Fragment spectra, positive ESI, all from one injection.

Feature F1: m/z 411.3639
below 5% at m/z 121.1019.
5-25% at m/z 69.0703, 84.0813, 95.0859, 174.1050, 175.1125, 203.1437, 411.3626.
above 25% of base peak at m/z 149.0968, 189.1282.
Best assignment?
[M+H]+ of C29H46O; a weak lead is CC(C)=CCCC(C)CCCC(C)=CCCC1(C)CCc2cc(C)c(C)c(C)c2O1 or something close to it. Likely class: Prenol lipids. (p = 0.51). Eluted at 7.4 min.
Peaks: m/z 69.0703 C5H9+; m/z 95.0859 C7H11+; m/z 121.1019 C9H13+; m/z 149.0968 C10H13O+; m/z 175.1125 C12H15O+; m/z 189.1282 C13H17O+; m/z 203.1437 C14H19O+; m/z 411.3626 C29H47O+ (precursor)
Ranked candidates: CC(C)=CCCC(C)CCCC(C)=CCCC1(C)CCc2cc(C)c(C)c(C)c2O1 as [M+H]+ 0.09; CC(C)=CCCC(C)CCCC(C)CCCC1(C)CCc2c(C)c(O)c(C)c(C)c2O1 as [M+H-H2O]+ 0.06; CC(C)=CCCC(C)CCCC(C)=CCCC1(C)CCc2c(C)cc(C)c(C)c2O1 as [M+H]+ (in silico) 0.03; other 0.82

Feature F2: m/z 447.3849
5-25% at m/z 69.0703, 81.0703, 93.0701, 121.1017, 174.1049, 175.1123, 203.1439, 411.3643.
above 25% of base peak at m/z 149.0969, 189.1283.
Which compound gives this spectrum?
Ion C29H51O3+, likely [M+H]+ of C29H50O3; structure open. (p = 0.84). Eluted at 7.4 min.
Peaks: m/z 69.0703 C5H9+; m/z 81.0703 C6H9+; m/z 93.0701 C7H9+; m/z 121.1017 C9H13+; m/z 149.0969 C10H13O+; m/z 175.1123 C12H15O+; m/z 189.1283 C13H17O+; m/z 203.1439 C14H19O+; m/z 411.3643 C29H47O+ loss of 2 H2O
Ranked candidates for C29H50O3 [M+H]+: Tocopherylquinone, CC1=C(C)C(=O)C(CCC(C)(O)CCCC(C)CCCC(C)CCCC(C)C)=C(C)C1=O 0.30; Cc1c(C)c2c(c(C)c1O)CCC(C)(CCCC(C)CCCC(C)CCCC(C)(C)O)O2 0.08; Cc1c(C)c2c(c(C)c1O)CCC(C)(CCCC(C)CCCC(C)CCC(O)C(C)C)O2 0.03; Cc1cc(C)c2c(c1C)OC(C)(CCCC(C)CCCC(C)(O)CCCC(C)(C)O)CC2 (in silico) 0.03; other 0.56

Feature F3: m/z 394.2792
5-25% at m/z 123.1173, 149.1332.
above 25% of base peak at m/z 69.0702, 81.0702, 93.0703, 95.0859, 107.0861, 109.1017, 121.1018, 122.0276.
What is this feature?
[M+H]+ of C23H39NO2S; best candidate, uncertain: S-geranylgeranyl-cysteine, CC(C)=CCCC(C)=CCCC(C)=CCCC(C)=CCSCC(N)C(=O)O. Likely class: Prenol lipids. (p = 0.59). Eluted at 7.4 min.
Peaks: m/z 69.0702 C5H9+; m/z 81.0702 C6H9+; m/z 93.0703 C7H9+; m/z 95.0859 C7H11+; m/z 107.0861 C8H11+; m/z 109.1017 C8H13+; m/z 121.1018 C9H13+; m/z 122.0276 C3H8NO2S+; m/z 123.1173 C9H15+; m/z 149.1332 C11H17+
Ranked candidates for C23H39NO2S [M+H]+: S-geranylgeranyl-cysteine, CC(C)=CCCC(C)=CCCC(C)=CCCC(C)=CCSCC(N)C(=O)O 0.59; CC(C)=CCCC(C)=CCC(C=C(C)CCC=C(C)C)SCC(N)C(=O)O 0.06; CC(C)=CCCC(C)=CCCC(C)=CCCC(C)=CCNC(CS)C(=O)O 0.05; CC(C)=CCCC(C)=CCCC(C)=CCCC(C)=CCOC(=O)C(N)CS 0.03; other 0.27

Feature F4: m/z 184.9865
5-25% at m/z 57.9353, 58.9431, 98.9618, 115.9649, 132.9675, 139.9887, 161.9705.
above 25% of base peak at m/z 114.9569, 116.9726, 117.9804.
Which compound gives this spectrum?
Likely inorganic or metal-containing ion. (p = 0.80). Eluted at 7.4 min.

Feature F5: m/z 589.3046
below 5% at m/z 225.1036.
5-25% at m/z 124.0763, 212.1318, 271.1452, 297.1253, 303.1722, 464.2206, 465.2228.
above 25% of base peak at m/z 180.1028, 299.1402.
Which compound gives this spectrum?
[M+H]+ of C33H40N4O6; a weak lead is C=CC1=C(C)C(Cc2[nH]c(Cc3[nH]c(C=C4NC(=O)C(C)=C4CC)c(C)c3CCC(=O)O)c(CCC(=O)O)c2C)NC1=O or something close to it. Likely class: Tetrapyrroles and derivatives. (p = 0.51). Eluted at 7.4 min.
Peaks: m/z 124.0763 C7H10NO+; m/z 180.1028 C10H14NO2+; m/z 225.1036 C14H13N2O+; m/z 271.1452 C16H19N2O2+; m/z 297.1253 C17H17N2O3+; m/z 299.1402 C17H19N2O3+; m/z 303.1722 C17H23N2O3+; m/z 465.2228 C30H29N2O3+ loss of C3H12N2O3

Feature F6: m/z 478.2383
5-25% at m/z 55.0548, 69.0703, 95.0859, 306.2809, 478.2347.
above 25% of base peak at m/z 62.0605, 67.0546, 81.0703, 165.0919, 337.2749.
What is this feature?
Small ions: 95.0859 C7H11+, 81.0703 C6H9+, 69.0703 C5H9+, 67.0546 C5H7+, 62.0605 C2H8NO+, 55.0548 C4H7+. Candidate ion formulas, none certain: C25H37NO6P+, score 0.10. Eluted at 7.4 min.

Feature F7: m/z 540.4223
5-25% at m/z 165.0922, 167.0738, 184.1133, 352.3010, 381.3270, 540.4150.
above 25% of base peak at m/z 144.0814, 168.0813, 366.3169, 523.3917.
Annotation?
Small ions: 144.0814 C10H10N+. Eluted at 7.4 min.

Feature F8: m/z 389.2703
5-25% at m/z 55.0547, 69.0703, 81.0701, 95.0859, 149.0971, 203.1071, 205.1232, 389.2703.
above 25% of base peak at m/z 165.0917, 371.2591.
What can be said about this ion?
Ion formula C24H37O4+; adduct and structure open. A better scan would help confirm this. (p = 0.97). Eluted at 7.5 min.
Peaks: m/z 55.0547 C4H7+; m/z 69.0703 C5H9+; m/z 81.0701 C6H9+; m/z 95.0859 C7H11+; m/z 149.0971 C10H13O+; m/z 165.0917 C10H13O2+; m/z 203.1071 C13H15O2+ loss of C11H22O2; m/z 205.1232 C13H17O2+ loss of C11H20O2; m/z 371.2591 C24H35O3+ loss of H2O; m/z 389.2703 C24H37O4+ (precursor)

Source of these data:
Organism: Mus musculus
Instrument: Q Exactive
Data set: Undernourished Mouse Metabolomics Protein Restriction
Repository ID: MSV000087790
